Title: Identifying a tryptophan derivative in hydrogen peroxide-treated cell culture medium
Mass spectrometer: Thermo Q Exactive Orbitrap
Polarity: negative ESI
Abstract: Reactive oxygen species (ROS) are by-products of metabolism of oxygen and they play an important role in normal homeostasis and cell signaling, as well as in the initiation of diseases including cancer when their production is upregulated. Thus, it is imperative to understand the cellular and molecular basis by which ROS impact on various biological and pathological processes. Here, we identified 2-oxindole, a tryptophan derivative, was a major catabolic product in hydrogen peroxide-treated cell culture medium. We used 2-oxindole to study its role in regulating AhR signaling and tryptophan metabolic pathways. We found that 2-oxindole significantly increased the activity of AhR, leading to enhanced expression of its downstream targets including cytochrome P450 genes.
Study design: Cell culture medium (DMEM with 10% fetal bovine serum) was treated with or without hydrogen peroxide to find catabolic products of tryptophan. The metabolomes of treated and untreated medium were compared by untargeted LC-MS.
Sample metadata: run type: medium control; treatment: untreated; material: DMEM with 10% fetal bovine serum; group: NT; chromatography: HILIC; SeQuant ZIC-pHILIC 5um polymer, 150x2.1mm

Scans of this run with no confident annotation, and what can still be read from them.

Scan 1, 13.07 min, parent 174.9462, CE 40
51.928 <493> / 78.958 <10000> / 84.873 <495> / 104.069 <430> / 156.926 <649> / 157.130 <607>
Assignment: Reads as inorganic or metal-containing ion.

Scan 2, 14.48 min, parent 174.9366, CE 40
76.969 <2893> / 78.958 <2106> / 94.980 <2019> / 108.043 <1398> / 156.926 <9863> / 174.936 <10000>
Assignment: Reads as inorganic or metal-containing ion.

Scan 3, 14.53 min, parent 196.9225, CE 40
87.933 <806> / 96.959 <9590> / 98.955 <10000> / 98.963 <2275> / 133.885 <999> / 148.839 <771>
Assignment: Reads as inorganic or metal-containing ion.

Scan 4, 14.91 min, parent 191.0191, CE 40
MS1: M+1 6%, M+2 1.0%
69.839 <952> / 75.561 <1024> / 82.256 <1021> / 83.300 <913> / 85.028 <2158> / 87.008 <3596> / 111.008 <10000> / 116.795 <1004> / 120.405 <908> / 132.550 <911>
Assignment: The ion is C6H7O7-. This scan alone may not settle the call.

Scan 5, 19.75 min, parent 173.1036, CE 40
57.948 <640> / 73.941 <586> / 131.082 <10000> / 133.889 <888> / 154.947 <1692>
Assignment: The ion is C6H13N4O2-. This scan alone may not settle the call. The spectrum may be mixed.

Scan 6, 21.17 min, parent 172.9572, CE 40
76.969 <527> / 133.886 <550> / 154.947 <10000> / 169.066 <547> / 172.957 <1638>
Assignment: Reads as inorganic or metal-containing ion.

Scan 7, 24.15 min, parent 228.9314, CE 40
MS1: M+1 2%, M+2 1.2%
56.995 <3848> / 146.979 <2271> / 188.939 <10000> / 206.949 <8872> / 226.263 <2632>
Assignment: Reads as inorganic or metal-containing ion.

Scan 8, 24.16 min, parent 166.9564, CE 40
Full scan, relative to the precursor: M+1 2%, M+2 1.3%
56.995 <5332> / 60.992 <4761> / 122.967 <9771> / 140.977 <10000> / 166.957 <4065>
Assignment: Reads as inorganic or metal-containing ion.
